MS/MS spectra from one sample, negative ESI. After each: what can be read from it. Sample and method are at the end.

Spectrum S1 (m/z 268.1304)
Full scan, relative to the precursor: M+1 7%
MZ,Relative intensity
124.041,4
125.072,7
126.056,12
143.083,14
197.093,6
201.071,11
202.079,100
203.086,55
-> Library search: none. No formula scored well. Low-mass fragments fit 126.056 C6H8NO2-, 125.072 C6H9N2O-. RT = 7.4 min CE 30.

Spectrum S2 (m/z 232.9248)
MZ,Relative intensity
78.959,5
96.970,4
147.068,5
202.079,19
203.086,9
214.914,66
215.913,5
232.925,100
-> Likely inorganic or metal-containing ion. RT = 7.4 min CE 30.

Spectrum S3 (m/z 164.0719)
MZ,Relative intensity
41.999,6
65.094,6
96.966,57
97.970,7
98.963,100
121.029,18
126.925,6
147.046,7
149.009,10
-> The ion is C9H10NO2-. The spectrum may be mixed. RT = 7.5 min CE 30.

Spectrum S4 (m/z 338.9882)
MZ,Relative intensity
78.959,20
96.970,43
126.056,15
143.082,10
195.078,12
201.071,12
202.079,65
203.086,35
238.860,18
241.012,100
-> Ion formula probably C6H13O12P2-. The call may need more than this one scan. RT = 7.4 min CE 30.

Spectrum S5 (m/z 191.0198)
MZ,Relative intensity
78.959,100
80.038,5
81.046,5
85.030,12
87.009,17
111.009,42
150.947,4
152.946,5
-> The ion is C6H7O7-. Much of the strong signal is not assigned to this ion. The spectrum may be mixed. RT = 7.4 min CE 30.

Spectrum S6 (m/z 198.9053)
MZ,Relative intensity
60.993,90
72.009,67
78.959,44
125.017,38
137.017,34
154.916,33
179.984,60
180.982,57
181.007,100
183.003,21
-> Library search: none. No formula scored well. Mass differences fit CO2 to 154.916. The spectrum may be mixed. RT = 7.4 min CE 30.

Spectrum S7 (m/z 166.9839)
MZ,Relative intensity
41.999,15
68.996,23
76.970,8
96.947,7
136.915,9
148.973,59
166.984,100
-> Likely inorganic or metal-containing ion. RT = 7.4 min CE 30.

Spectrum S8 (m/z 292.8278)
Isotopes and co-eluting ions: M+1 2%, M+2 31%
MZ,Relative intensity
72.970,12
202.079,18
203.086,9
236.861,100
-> Likely inorganic or metal-containing ion. RT = 7.5 min CE 30.

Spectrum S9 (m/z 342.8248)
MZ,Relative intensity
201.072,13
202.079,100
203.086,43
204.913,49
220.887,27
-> Likely inorganic or metal-containing ion. A better scan would help confirm this. RT = 7.4 min CE 30.

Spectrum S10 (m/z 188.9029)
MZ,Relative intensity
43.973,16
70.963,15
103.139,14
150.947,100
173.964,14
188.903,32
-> Likely inorganic or metal-containing ion. RT = 7.4 min CE 30.

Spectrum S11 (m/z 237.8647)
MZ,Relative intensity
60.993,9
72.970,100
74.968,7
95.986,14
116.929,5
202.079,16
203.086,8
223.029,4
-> Likely inorganic or metal-containing ion. RT = 7.4 min CE 30.

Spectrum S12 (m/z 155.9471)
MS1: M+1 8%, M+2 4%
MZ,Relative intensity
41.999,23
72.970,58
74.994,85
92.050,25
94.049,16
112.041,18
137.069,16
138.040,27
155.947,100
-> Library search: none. No formula scored well. RT = 7.4 min CE 30.

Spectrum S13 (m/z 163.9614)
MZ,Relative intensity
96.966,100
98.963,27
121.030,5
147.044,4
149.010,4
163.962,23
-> Likely inorganic or metal-containing ion. RT = 7.5 min CE 30.

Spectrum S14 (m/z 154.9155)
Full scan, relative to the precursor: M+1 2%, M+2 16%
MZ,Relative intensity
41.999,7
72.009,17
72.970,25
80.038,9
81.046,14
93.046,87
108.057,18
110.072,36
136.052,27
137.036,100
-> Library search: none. No formula scored well. RT = 7.5 min CE 30.

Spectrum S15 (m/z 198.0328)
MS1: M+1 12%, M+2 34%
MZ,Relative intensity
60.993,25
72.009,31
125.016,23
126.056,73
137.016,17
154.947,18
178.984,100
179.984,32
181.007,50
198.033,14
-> The ion is C9H9ClNO2-. RT = 7.5 min CE 30.
Peak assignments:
- 72.009 C2H2NO2-
- 125.016 C7H6Cl-
- 126.056 C6H8NO2-
- 137.016 C8H6Cl-
- 181.007 C9H6ClO2-
- 198.033 precursor

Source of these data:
Mass spectrometer: Thermo Orbitrap Exploris 120
Sample metadata: run type: pooled QC; chromatography: HILIC; ACQUITY UPLC BEH Amide (150 x 2.1 mm, 1.7 μm); material: Tumor cells
Title: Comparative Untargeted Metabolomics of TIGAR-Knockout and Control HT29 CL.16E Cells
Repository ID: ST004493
